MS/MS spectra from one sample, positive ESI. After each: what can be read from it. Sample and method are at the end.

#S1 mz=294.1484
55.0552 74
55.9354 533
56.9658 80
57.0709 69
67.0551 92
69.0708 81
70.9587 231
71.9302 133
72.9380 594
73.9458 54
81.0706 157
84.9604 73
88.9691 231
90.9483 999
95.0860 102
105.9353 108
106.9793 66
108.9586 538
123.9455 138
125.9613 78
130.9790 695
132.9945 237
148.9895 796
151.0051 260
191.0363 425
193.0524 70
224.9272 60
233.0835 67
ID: Reads as iron adduct ion (FeC13H29NONa+). RT = 231 s

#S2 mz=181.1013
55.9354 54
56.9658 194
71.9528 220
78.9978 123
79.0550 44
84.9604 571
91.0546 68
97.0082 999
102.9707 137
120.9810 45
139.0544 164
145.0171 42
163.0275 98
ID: Reads as calcium adduct ion (CaC8H17N2+). RT = 231 s

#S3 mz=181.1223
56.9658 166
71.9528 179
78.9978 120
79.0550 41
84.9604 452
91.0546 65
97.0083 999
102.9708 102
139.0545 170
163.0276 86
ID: Ion formula probably C11H17O2+. The call may need more than this one scan. Much of the strong signal is not assigned to this ion. RT = 238 s

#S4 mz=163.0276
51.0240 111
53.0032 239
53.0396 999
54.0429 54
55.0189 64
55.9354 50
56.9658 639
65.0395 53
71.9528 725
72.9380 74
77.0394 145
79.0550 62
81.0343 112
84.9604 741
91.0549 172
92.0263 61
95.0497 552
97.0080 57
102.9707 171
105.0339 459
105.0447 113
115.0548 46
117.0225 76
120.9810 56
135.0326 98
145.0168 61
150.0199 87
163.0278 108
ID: Reads as calcium adduct ion (CaC5H10NONa+). RT = 268 s

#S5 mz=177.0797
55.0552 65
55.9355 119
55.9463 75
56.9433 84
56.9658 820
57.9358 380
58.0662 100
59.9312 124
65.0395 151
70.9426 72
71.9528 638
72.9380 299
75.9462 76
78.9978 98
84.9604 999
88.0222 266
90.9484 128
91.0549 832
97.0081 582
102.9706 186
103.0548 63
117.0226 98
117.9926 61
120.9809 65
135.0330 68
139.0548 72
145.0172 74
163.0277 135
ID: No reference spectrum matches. No confident formula. By mass alone: 103.0548 C8H7+. RT = 269 s

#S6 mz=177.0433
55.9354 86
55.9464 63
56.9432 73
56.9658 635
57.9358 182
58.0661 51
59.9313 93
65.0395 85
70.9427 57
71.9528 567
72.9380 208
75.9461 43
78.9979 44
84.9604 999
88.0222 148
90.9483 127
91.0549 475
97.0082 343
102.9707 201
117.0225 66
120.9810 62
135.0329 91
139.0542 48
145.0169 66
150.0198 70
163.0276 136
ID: Reads as calcium adduct ion (CaC6H12NONa+). RT = 227 s

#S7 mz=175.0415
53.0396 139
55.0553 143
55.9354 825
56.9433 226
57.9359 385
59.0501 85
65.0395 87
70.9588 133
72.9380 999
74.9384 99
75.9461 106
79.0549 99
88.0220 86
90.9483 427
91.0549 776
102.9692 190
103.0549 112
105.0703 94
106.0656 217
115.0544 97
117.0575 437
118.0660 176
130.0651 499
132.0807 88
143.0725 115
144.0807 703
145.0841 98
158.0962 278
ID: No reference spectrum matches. No confident formula. By mass alone: 103.0549 C8H7+, 79.0549 C6H7+, 65.0395 C5H5+. RT = 270 s

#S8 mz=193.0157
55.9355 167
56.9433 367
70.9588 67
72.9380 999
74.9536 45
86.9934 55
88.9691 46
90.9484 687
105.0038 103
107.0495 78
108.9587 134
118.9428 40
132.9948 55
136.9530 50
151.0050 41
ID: Reads as inorganic or metal-containing ion. RT = 223 s

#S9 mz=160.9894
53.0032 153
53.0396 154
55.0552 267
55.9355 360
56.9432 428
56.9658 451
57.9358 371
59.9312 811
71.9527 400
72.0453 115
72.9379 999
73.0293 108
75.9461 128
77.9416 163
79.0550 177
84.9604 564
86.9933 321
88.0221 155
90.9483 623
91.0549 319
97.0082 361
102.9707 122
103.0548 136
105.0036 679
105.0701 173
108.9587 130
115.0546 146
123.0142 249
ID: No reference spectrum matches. No confident formula. By mass alone: 73.0293 C3H5O2+. RT = 230 s

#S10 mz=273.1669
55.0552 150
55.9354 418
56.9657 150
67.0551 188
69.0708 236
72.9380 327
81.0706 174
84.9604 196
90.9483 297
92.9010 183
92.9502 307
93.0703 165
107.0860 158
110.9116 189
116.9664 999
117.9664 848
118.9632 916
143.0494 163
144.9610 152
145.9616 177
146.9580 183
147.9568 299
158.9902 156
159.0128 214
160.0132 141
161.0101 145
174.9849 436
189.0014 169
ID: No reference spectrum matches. No confident formula. By mass alone: 107.0860 C8H11+, 93.0703 C7H9+, 81.0706 C6H9+, 69.0708 C5H9+, 67.0551 C5H7+. RT = 268 s

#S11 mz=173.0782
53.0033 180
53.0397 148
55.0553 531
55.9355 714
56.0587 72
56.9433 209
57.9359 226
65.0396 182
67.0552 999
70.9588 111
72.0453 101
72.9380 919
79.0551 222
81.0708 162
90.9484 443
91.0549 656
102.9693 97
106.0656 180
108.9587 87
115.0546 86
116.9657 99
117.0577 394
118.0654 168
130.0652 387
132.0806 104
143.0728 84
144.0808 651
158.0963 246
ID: Ion formula probably C6H14NaO4+. Much of the strong signal is not assigned to this ion. RT = 237 s

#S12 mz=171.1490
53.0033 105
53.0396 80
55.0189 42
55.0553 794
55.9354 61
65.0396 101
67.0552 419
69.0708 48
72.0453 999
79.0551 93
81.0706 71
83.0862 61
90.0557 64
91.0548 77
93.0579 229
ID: Ion C9H19N2O+, likely [M+H]+ of C9H18N2O; structure open. RT = 245 s.
Peaks:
53.0033: C3HO+
53.0396: C4H5+
55.0189: C3H3O+
55.0553: C4H7+
65.0396: C5H5+
67.0552: C5H7+
69.0708: C5H9+
72.0453: C3H6NO+
79.0551: C6H7+
81.0706: C6H9+
83.0862: C6H11+
91.0548: C7H7+
93.0579: C6H7N+•
Structure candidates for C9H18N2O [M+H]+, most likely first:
3-Cyclohexyl-1,1-dimethylurea, CN(C)C(=O)NC1CCCCC1: 18%
something else: 82%

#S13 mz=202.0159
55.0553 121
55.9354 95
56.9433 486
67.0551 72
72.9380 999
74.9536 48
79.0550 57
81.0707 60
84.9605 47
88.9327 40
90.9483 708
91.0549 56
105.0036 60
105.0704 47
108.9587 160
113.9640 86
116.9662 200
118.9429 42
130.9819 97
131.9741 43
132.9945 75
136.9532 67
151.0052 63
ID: Reads as inorganic or metal-containing ion. RT = 229 s

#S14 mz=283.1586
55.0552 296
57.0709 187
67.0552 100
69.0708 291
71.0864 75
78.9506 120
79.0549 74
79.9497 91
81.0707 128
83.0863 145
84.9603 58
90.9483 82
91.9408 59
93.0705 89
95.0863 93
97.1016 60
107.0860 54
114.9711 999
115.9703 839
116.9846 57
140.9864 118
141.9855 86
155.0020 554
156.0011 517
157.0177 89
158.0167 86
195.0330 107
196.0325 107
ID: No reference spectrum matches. No confident formula. By mass alone: 107.0860 C8H11+, 97.1016 C7H13+, 95.0863 C7H11+, 93.0705 C7H9+, 83.0863 C6H11+, 81.0707 C6H9+, 79.0549 C6H7+, 71.0864 C5H11+, 69.0708 C5H9+, 67.0552 C5H7+. RT = 226 s

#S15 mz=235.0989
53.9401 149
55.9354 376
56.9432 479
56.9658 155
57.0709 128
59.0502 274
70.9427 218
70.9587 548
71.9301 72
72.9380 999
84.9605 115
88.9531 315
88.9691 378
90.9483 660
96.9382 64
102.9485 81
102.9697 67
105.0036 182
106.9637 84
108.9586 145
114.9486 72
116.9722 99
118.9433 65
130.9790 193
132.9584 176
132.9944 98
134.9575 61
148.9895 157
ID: Reads as iron adduct ion (FeC9H23O3+). RT = 231 s

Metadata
Source: Desmonostoc muscorum
MS platform: Q Exactive Focus
Preparation in this study: SPE fractionation with n-hexane, ethyl acetate and methanol; analysed on a Q Exactive Focus.
Study design: Solid-phase extraction fractions of increasing polarity (n-hexane, ethyl acetate, methanol) from the cyanobacterium Desmonostoc muscorum LEGE 12446 were analysed by LC-MS/MS for natural products.
Method: Q Exactive Focus
Strain: LEGE 12446
Material: cyanobacterial biomass extract
Project: Desmonostoc muscorum LEGE 12446
Accession: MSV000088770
